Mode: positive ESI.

{"SpectrumId": 1, "SelectedIonMz": 465.3409, "mass_to_charge": [301.2734,297.1528,269.1598,257.2463,251.1471,235.1169,213.2211,207.1212,191.0906,177.1115,175.0956,169.1952,165.1113,163.0968,147.1018,147.0651,133.0852,131.0697,104.0426,103.0749,103.0386,89.0593,87.0440,85.1004,71.0854,45.0336], "intensity": [3,9,3,12,7,4,4,3,5,9,5,5,4,5,19,9,13,5,3,15,100,22,9,5,2,2], "annotation": ["","C12H25O8+","","C16H33O2+","C11H23O6+","","C14H29O+","","C8H15O5+","C8H17O4+","C8H15O4+","C12H25+","C7H17O4+","C7H15O4+","C7H15O3+","C6H11O4+","C6H13O3+","C6H11O3+","","C5H11O2+","C4H7O3+","C4H9O2+","C4H7O2+","C6H13+","",""]}
Result: [M+H]+ of C24H48O8; probably 3,6,9,12,15,18-Hexaoxatriacontanoic acid, CCCCCCCCCCCCOCCOCCOCCOCCOCCOCC(=O)O or a near isomer. Confidence 0.74. Elutes at 628 s.
Candidates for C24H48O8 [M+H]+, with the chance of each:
- 3,6,9,12,15,18-Hexaoxatriacontanoic acid, CCCCCCCCCCCCOCCOCCOCCOCCOCCOCC(=O)O 0.74
- other 0.26

{"SpectrumId": 2, "SelectedIonMz": 377.3248, "mass_to_charge": [195.1218,183.2088,177.1120,151.0966,134.0874,133.0853,113.1315,107.0695,89.0594,87.0448,85.1004,71.0850,57.0699,45.0331], "intensity": [58,3,11,8,4,65,4,13,100,3,13,6,4,4], "annotation": ["C8H19O5+","","","C6H15O4+","","","C8H17+","C4H11O3+","","","C6H13+","C5H11+","",""]}
Result: Ion C21H45O5+, likely [M+H]+ of C21H44O5; structure open. Confidence 0.74. Elutes at 653 s.
Candidates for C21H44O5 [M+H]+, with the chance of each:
- 2-[2-[2-(2-tridecoxyethoxy)ethoxy]ethoxy]ethanol, CCCCCCCCCCCCCOCCOCCOCCOCCO 0.44
- other 0.56

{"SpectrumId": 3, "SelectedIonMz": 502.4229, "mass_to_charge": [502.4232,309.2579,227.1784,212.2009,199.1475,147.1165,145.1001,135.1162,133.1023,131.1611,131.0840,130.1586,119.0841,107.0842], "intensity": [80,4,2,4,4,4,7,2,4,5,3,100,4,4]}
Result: Tentative formulas, best first: C32H56NO3+, score 0.77. Under C32H56NO3+: fragments: 212.2009 C13H26NO+, 147.1165 C11H15+, 145.1001 C11H13+, 119.0841 C9H11+. Elutes at 640 s.

{"SpectrumId": 4, "SelectedIonMz": 452.3562, "mass_to_charge": [436.3314,435.3292,271.2608,254.1288,253.1271,236.1185,235.1182,207.1213,191.1268,191.0885,183.2086,163.0976,151.0967,147.1005,147.0652,133.0857,131.0692,122.0898,121.0867,104.0446,103.0746,103.0383,89.0591,87.0436,85.1006,71.0846,59.0482,57.0694,45.0336], "intensity": [6,22,10,4,41,2,13,31,7,5,5,4,3,4,13,16,5,2,5,4,48,100,22,9,10,10,3,7,3], "annotation": ["","C23H47O7+ (NH3 lost)","C17H35O2+","","C10H21O7+","","C10H19O6+","C9H19O5+","C9H19O4+","","","","","C7H15O3+","C6H11O4+","C6H13O3+","C6H11O3+","","C5H13O3+","","C5H11O2+","C4H7O3+","C4H9O2+","C4H7O2+","C6H13+","C5H11+","","C4H9+",""]}
Result: Tentatively CCCCCCCCCCCCCOCCOCCOCCOCCOCC(=O)O or a related isomer (C23H46O7, [M+NH4]+). Class: Carboxylic acids and derivatives. Confidence 0.57. Elutes at 648 s.
Candidates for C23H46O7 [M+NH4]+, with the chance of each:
- CCCCCCCCCCCCCOCCOCCOCCOCCOCC(=O)O 0.57
- other 0.43

{"SpectrumId": 5, "SelectedIonMz": 597.4548, "mass_to_charge": [597.4585,415.2513,327.2074,315.2898,283.2617,271.2627,265.1624,227.2381,221.1378,183.2103,177.1120,161.1142,133.0854,117.0895,107.0703,91.0655,89.0596,87.0430,85.0994,71.0851,57.0697,45.0338], "intensity": [12,11,6,9,4,18,10,8,11,9,42,5,100,11,4,4,92,7,10,10,5,9], "annotation": ["precursor","C18H39O10+","","C19H39O3+","","C17H35O2+","C12H25O6+","","C10H21O5+","C13H27+","C8H17O4+","","C6H13O3+","C6H13O2+","C4H11O3+","","C4H9O2+","C4H7O2+","","C5H11+","C4H9+","C2H5O+"]}
Result: Ion C31H65O10+, likely [M+H]+ of C31H64O10; structure open. Confidence 0.88. Elutes at 650 s.
Candidates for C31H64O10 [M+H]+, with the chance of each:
- CCCCCCCCCCCCCOCCOCCOCCOCCOCCOCCOCCOCCOCCO 0.15
- other 0.85

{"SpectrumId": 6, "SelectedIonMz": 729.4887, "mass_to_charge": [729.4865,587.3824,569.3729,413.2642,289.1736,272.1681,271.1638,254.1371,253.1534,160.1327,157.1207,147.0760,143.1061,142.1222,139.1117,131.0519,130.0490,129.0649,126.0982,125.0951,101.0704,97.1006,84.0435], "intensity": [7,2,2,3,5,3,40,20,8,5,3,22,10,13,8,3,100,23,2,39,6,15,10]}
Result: Fragments with one fitting formula: 130.0490 C5H8NO3+, 129.0649 C5H9N2O2+, 101.0704 C4H9N2O+, 97.1006 C7H13+. Elutes at 640 s.

{"SpectrumId": 7, "SelectedIonMz": 391.3041, "mass_to_charge": [334.2705,209.1003,191.0936,183.2112,164.0964,163.0964,147.1003,147.0657,130.1607,107.0707,103.0753,103.0382,89.0596,87.0434,85.1009,83.0877,77.0586,71.0854,59.0490,57.0709], "intensity": [8,10,7,7,5,79,16,5,5,11,29,100,30,29,22,5,5,12,8,6], "annotation": ["","C8H17O6+","","C13H27+","","C7H15O4+","C7H15O3+","C6H11O4+","","C4H11O3+","C5H11O2+","C4H7O3+","","C4H7O2+","C6H13+","","C3H9O2+","C5H11+","C3H7O+","C4H9+"]}
Result: Ion C21H43O6+, likely [M+H]+ of C21H42O6; structure open. Confidence 0.88. Elutes at 648 s.
Candidates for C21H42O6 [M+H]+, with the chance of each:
- 2-[2-[2-(2-tridecoxyethoxy)ethoxy]ethoxy]acetic acid, CCCCCCCCCCCCCOCCOCCOCCOCC(=O)O 0.18
- tridecyl 2-[2-[2-(2-hydroxyethoxy)ethoxy]ethoxy]acetate, CCCCCCCCCCCCCOC(=O)COCCOCCOCCO 0.09
- other 0.73

{"SpectrumId": 8, "SelectedIonMz": 363.3084, "mass_to_charge": [363.3134,196.1315,195.1218,177.1133,169.1951,151.0947,145.0912,134.0883,133.0856,130.0922,113.1315,107.0695,99.1171,89.0592,85.1005,73.0633,71.0851,57.0688,45.0337], "intensity": [3,3,41,7,3,9,3,3,66,3,4,10,3,100,13,2,6,10,10], "annotation": ["precursor","","C8H19O5+","","","","","","","","","C4H11O3+","","","C6H13+","","C5H11+","C4H9+","C2H5O+"]}
Result: [M+H]+ of C20H42O5; probably 3,6,9,12-Tetraoxatetracosan-1-ol, CCCCCCCCCCCCOCCOCCOCCOCCO or a near isomer. Class: Organooxygen compounds. Confidence 0.87. Elutes at 632 s.
Candidates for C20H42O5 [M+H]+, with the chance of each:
- 3,6,9,12-Tetraoxatetracosan-1-ol, CCCCCCCCCCCCOCCOCCOCCOCCO 0.87
- other 0.13

{"SpectrumId": 9, "SelectedIonMz": 615.4559, "mass_to_charge": [615.4556,598.4472,597.4458,580.4397,579.4340,416.2563,415.2515,402.3219,388.3030,228.1585,214.1428,210.1483,200.1604,196.1324,183.1726,177.1106,170.1153,153.0905,152.1070,150.0751,135.0786,134.0968,133.0851,132.0661,123.1149,114.0537,111.0543,109.1017,97.0279,96.0443,89.0593,87.0542,85.0998,84.0809,84.0442,60.0451], "intensity": [68,23,100,20,74,8,77,7,16,6,6,18,6,14,8,9,6,9,13,10,11,9,26,6,15,14,10,10,67,10,53,9,8,15,6,11], "annotation": ["precursor","","C33H61N2O7+ (H2O lost)","","C33H59N2O6+ (2 H2O lost)","","","C22H44NO5+","C21H42NO5+","C12H22NO3+","C11H20NO3+","C12H20NO2+","","C11H18NO2+","C12H23O+","","","C9H13O2+","C9H14NO+","C5H12NO4+","","C9H12N+","","C5H10NO3+","","C5H8NO2+","C5H7N2O+","C8H13+","C5H5O2+","C5H6NO+","","C3H7N2O+","C6H13+","C5H10N+","C4H6NO+","C2H6NO+"]}
Result: Ion formula probably C33H63N2O8+. Confidence 0.70. Elutes at 641 s.

{"SpectrumId": 10, "SelectedIonMz": 509.4032, "mass_to_charge": [509.4018,328.2021,327.1994,315.2874,283.1721,271.2621,239.1479,227.2373,221.1366,183.2094,177.1114,134.0885,133.0852,127.1493,125.1312,113.1346,111.1157,107.0685,105.0343,97.1008,90.0631,89.0593,87.0435,85.1000,83.0857,71.0847,57.0700,46.0658,45.0336], "intensity": [8,3,22,5,5,14,8,9,9,8,46,7,99,2,2,3,4,3,2,3,3,100,3,11,2,5,6,2,4], "annotation": ["precursor","","C14H31O8+","C19H39O3+","","C17H35O2+","C10H23O6+","C15H31O+","","C13H27+","","","","","","","","","","","","","","C6H13+","","C5H11+","C4H9+","",""]}
Result: Ion C27H57O8+, likely [M+H]+ of C27H56O8; structure open. Confidence 0.88. Elutes at 651 s.
Candidates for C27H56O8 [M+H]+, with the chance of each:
- CCCCCCCCCCCCCOCCOCCOCCOCCOCCOCCOCCO 0.27
- CC(C)CCCCCCCCCCOCCOCCOCCOCCOCCOCCOCCO 0.11
- other 0.62

{"SpectrumId": 11, "SelectedIonMz": 746.5601, "mass_to_charge": [746.5610,183.2077,177.1115,133.0853,127.1474,117.0919,113.1315,111.1157,107.0697,99.1158,97.1010,90.0638,89.0592,87.0441,85.1004,73.0643,71.0854,57.0694,45.0336], "intensity": [40,2,13,55,3,4,4,2,3,3,4,4,100,6,11,2,6,4,3], "annotation": ["precursor","","C8H17O4+","C6H13O3+","","C6H13O2+","","","","","","","C4H9O2+","C4H7O2+","C6H13+","","C5H11+","C4H9+",""]}
Result: Tentatively CCCCCCCCCCCCCOCCOCCOCCOCCOCCOCCOCCOCCOCCOCCOCCOCCO or a related isomer (C37H76O13, [M+NH4]+). Confidence 0.50. Elutes at 646 s.
Candidates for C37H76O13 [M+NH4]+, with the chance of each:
- CCCCCCCCCCCCCOCCOCCOCCOCCOCCOCCOCCOCCOCCOCCOCCOCCO 0.37
- CC(C)CCCCCCCCCCOCCOCCOCCOCCOCCOCCOCCOCCOCCOCCOCCOCCO 0.04
- other 0.59

{"SpectrumId": 12, "SelectedIonMz": 421.3145, "mass_to_charge": [257.2466,253.1270,235.1168,213.2205,207.1220,169.1941,163.0964,151.0948,147.1015,147.0651,133.0856,131.0698,121.0858,117.0905,104.0423,103.0748,103.0385,89.0594,87.0439,85.1009,71.0858,45.0334], "intensity": [3,10,7,3,25,5,6,2,6,8,18,9,10,3,4,40,100,19,10,6,4,2], "annotation": ["","C10H21O7+","C10H19O6+","","C9H19O5+","C12H25+","C7H15O4+","","C7H15O3+","C6H11O4+","C6H13O3+","C6H11O3+","C5H13O3+","","","C5H11O2+","C4H7O3+","C4H9O2+","C4H7O2+","C6H13+","",""]}
Result: Tentatively 3,6,9,12,15-Pentaoxaheptacosanoicacid, CCCCCCCCCCCCOCCOCCOCCOCCOCC(=O)O or a related isomer (C22H44O7, [M+H]+). Class: Carboxylic acids and derivatives. Confidence 0.53. Elutes at 629 s.
Candidates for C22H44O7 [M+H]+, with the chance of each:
- 3,6,9,12,15-Pentaoxaheptacosanoicacid, CCCCCCCCCCCCOCCOCCOCCOCCOCC(=O)O 0.53
- other 0.47

{"SpectrumId": 13, "SelectedIonMz": 465.3775, "mass_to_charge": [465.3748,315.2911,284.1747,283.1732,272.2651,271.2617,239.1508,227.2369,221.1367,195.1219,183.2096,178.1164,177.1108,134.0880,133.0853,127.1508,117.0904,111.1159,99.1173,97.0998,90.0620,89.0593,87.0435,85.1009,71.0859,57.0697,45.0334], "intensity": [6,2,3,32,2,8,3,5,4,4,6,2,34,4,100,2,3,2,3,3,4,85,2,10,6,4,4], "annotation": ["precursor","","","C12H27O7+","","C17H35O2+","","C15H31O+","","","C13H27+","","","","","","","","","","","","","C6H13+","C5H11+","","C2H5O+"]}
Result: Tentatively CCCCCCCCCCCCCOCCOCCOCCOCCOCCOCCO or a related isomer (C25H52O7, [M+H]+). Class: Organooxygen compounds. Confidence 0.50. Elutes at 652 s.
Candidates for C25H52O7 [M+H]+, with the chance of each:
- CCCCCCCCCCCCCOCCOCCOCCOCCOCCOCCO 0.42
- CC(C)CCCCCCCCCCOCCOCCOCCOCCOCCOCCO 0.05
- other 0.53

{"SpectrumId": 14, "SelectedIonMz": 509.3671, "mass_to_charge": [509.3665,341.1790,313.1840,301.2723,295.1754,258.2494,257.2462,235.1163,213.2207,209.1367,207.1213,191.0908,177.1111,175.0969,169.1940,163.0953,147.1018,147.0641,133.0851,131.0698,117.0921,104.0427,103.0743,103.0383,89.0594,87.0435,85.1008,71.0854], "intensity": [5,12,2,7,6,2,17,9,8,3,5,7,8,2,7,3,7,12,16,4,2,3,11,100,25,7,5,3], "annotation": ["precursor","C14H29O9+","","C18H37O3+","C13H27O7+","","C16H33O2+","C10H19O6+","C14H29O+","","C9H19O5+","C8H15O5+","C8H17O4+","","C12H25+","","C7H15O3+","C6H11O4+","C6H13O3+","","","","C5H11O2+","C4H7O3+","C4H9O2+","C4H7O2+","C6H13+",""]}
Result: Ion C26H53O9+, likely [M+H]+ of C26H52O9; structure open. Confidence 0.74. Elutes at 627 s.

{"SpectrumId": 15, "SelectedIonMz": 388.3562, "mass_to_charge": [388.3576,252.2297,240.2342,226.2151,217.1927,212.1977,149.1296,130.1586,128.1414,123.1162,121.1015,107.0847,93.0700,81.0694,79.0551,69.0695], "intensity": [52,6,6,9,6,9,8,100,8,6,5,8,12,14,12,5], "annotation": ["precursor","C16H30NO+","","C14H28NO+","","","","C8H20N+","","C9H15+","C9H13+","C8H11+","C7H9+","C6H9+","C6H7+","C5H9+"]}
Result: Ion formula probably C26H46NO+. Confidence 0.55. Elutes at 655 s.
Candidates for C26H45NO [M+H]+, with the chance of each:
- 25-Azacholesterol, CC(CCCN(C)C)C1CCC2C3CC=C4CC(O)CCC4(C)C3CCC12C 0.08
- CC(C)CCNC(C)C1CCC2C3CC=C4CC(O)CCC4(C)C3CCC12C 0.05
- CC(C)CCCC(C)C1CCC2C3CCC4NC(=O)CCC4(C)C3CCC12C 0.05
- other 0.82

{"SpectrumId": 16, "SelectedIonMz": 553.4293, "mass_to_charge": [553.4294,421.3475,371.2251,327.1975,315.2890,283.1735,272.2692,271.2627,228.2389,227.2370,221.1374,183.2102,177.1114,175.0945,161.1194,141.1623,133.0854,127.1483,117.0900,113.1286,111.1155,97.1010,90.0648,89.0592,87.0434,85.1010,73.0648,71.0855,57.0694,46.0652,45.0330], "intensity": [12,4,19,3,11,6,3,20,2,7,11,10,53,2,3,2,100,3,8,2,5,4,4,92,6,11,2,8,5,2,9], "annotation": ["precursor","","C16H35O9+","","C19H39O3+","C12H27O7+","","C17H35O2+","","C15H31O+","C10H21O5+","C13H27+","C8H17O4+","","","","C6H13O3+","","C6H13O2+","","C8H15+","C7H13+","","C4H9O2+","C4H7O2+","C6H13+","","C5H11+","C4H9+","","C2H5O+"]}
Result: Ion C29H61O9+, likely [M+H]+ of C29H60O9; structure open. Confidence 0.79. Elutes at 651 s.
Candidates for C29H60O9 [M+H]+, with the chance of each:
- CCCCCCCCCCCC(C)OCCOCCOCCOCCOCCOCCOCCOCCO 0.14
- CCCCCCCCCCCCCOCCOCCOCCOCCOCCOCCOCCOCCO 0.11
- other 0.75

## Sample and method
Species: Streptomyces sp. BRA-346
Acquired on: ESI-qQTOF Impact II
Run details: treatment: procaine; dose: 100 uM; medium: A1 medium
Data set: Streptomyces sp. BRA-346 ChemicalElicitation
